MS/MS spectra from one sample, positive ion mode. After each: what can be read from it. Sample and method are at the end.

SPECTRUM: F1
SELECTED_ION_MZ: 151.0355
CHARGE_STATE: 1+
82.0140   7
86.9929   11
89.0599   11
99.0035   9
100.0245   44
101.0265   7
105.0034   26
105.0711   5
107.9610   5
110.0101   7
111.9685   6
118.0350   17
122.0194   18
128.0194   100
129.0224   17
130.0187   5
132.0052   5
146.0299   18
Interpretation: Likely magnesium adduct ion: MgC5H7N2O2+. This scan alone may not settle the call. Confidence 0.77. RT 87 s.

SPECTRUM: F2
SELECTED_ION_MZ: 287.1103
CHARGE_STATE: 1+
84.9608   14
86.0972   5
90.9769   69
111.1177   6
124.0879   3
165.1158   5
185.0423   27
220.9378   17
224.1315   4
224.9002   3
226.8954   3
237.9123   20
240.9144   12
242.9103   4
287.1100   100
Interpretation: Tentative composition C11H20NaO7+. This scan alone may not settle the call. Some main peaks are unassigned, so the spectrum may be mixed. RT 87 s.

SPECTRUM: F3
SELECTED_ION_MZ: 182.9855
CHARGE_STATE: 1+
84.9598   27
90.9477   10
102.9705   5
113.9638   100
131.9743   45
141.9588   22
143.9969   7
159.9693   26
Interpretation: Reads as inorganic or metal-containing ion. Confidence 0.80. RT 83 s.

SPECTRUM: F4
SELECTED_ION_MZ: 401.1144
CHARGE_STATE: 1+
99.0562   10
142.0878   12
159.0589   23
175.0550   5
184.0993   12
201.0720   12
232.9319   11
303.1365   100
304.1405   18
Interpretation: Tentatively S-acetylphosphopantotheine, CC(=O)SCCNC(=O)CCNC(=O)C(O)C(C)(C)COP(=O)(O)O (C13H25N2O8PS, [M+H]+). Class: Carboxylic acids and derivatives. Confidence 0.67. RT 83 s.
Assigned peaks: 303.1365 = C13H23N2O4S+; 184.0993 = C12H12N2+•; 159.0589 = C6H11N2OS+; 99.0562 = C4H7N2O+
Structure candidates for C13H25N2O8PS [M+H]+, most likely first: 0.67 S-acetylphosphopantotheine, CC(=O)SCCNC(=O)CCNC(=O)C(O)C(C)(C)COP(=O)(O)O; 0.33 not listed

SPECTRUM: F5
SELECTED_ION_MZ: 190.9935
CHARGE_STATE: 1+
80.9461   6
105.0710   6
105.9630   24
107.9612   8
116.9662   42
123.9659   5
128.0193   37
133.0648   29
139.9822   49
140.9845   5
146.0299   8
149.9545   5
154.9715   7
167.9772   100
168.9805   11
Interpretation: Reads as inorganic or metal-containing ion. Confidence 0.80. RT 83 s.

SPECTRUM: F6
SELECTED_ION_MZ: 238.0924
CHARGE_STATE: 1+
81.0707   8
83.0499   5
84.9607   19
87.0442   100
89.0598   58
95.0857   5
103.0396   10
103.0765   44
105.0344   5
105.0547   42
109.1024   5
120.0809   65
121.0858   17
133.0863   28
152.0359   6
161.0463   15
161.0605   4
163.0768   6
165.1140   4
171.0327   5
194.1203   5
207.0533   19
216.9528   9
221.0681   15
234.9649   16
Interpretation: Likely formula C8H12O7 ([M+NH4]+, ion C8H16NO7+). Confidence 0.74. RT 84 s.
Assigned peaks: 133.0863 = C6H13O3+; 105.0547 = C4H9O3+; 105.0344 = C7H5O+; 103.0396 = C4H7O3+; 95.0857 = C7H11+; 89.0598 = C4H9O2+; 87.0442 = C4H7O2+; 83.0499 = C5H7O+; 81.0707 = C6H9+

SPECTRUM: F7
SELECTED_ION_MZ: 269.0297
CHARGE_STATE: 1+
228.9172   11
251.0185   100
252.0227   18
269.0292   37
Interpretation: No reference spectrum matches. Tentative formulas, best first: C11H9O8+ (26% of fragment height). If right, neutral C11H8O8, [M+H]+. Mass differences fit H2O to 251.0185. RT 85 s.

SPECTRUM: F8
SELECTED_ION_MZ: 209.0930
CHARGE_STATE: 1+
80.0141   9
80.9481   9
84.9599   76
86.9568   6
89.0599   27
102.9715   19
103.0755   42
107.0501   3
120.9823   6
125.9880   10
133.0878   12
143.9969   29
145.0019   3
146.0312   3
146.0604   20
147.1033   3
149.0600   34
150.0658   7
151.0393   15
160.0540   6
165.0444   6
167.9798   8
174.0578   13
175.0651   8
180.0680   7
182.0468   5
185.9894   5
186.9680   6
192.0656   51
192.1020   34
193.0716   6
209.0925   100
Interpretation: Likely formula C10H12N2O3 ([M+H]+, ion C10H13N2O3+). RT 83 s.

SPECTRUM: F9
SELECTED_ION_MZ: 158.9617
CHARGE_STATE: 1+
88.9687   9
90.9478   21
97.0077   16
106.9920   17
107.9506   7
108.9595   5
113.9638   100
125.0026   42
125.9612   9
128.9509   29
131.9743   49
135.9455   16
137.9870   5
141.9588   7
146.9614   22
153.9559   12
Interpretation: Reads as inorganic or metal-containing ion. Confidence 0.80. RT 86 s.

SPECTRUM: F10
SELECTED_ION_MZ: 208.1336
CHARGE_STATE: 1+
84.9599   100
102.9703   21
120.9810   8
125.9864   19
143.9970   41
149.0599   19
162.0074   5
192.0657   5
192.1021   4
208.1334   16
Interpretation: Tentative composition C12H18NO2+. Some main peaks are unassigned, so the spectrum may be mixed. RT 85 s.

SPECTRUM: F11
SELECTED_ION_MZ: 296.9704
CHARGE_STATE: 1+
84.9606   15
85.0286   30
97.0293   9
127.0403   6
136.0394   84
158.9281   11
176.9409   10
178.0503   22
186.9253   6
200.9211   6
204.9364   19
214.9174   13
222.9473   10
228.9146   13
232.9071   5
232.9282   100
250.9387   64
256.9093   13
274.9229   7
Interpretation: Reads as inorganic or metal-containing ion. Confidence 0.80. RT 82 s.

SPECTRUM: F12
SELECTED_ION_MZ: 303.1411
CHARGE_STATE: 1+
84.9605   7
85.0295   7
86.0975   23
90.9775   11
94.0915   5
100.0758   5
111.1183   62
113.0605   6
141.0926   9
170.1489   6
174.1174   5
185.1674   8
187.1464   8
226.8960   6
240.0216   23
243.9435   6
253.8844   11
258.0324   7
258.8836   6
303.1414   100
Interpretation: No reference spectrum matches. No formula scored well. By mass alone: 113.0605 C6H9O2+, 100.0758 C5H10NO+. RT 89 s.

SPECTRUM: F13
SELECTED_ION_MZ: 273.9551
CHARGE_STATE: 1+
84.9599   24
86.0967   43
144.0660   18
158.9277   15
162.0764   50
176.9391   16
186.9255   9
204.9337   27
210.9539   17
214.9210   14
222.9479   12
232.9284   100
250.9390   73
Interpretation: Reads as inorganic or metal-containing ion. Confidence 0.80. RT 88 s.

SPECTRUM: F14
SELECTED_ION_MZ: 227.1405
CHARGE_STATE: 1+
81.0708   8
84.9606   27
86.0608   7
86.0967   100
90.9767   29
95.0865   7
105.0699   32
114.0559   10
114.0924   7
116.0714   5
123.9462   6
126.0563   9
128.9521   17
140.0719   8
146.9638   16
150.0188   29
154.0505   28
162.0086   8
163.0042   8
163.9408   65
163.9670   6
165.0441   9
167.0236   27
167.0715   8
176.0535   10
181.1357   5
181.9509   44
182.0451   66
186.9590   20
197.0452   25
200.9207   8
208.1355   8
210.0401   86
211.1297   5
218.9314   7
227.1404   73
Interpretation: Likely formula C11H18N2O3 ([M+H]+, ion C11H19N2O3+). Some main peaks are unassigned, so the spectrum may be mixed. RT 89 s.

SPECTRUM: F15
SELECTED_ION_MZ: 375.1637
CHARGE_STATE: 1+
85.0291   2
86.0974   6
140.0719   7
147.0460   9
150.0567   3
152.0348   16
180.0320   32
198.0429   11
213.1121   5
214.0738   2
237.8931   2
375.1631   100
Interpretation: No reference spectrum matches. No formula scored well. Mass differences fit C6H10O5 to 213.1121. By mass alone: 85.0291 C4H5O2+. RT 85 s.

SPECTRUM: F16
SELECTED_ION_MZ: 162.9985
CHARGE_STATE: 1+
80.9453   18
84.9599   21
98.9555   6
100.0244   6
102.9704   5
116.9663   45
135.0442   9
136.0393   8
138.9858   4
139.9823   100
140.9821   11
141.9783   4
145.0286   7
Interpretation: Reads as inorganic or metal-containing ion. Confidence 0.80. RT 85 s.

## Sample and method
Organism or sample type: Zea mays
Acquired on: Q-Exactive
Study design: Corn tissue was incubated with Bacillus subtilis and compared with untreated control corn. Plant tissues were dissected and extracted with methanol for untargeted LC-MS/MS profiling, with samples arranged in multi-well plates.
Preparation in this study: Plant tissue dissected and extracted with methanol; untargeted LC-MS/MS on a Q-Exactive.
Treatment: untreated control
Extract: methanol
Material: corn plant tissue
Project: Corn-Bacillus Interaction V
MassIVE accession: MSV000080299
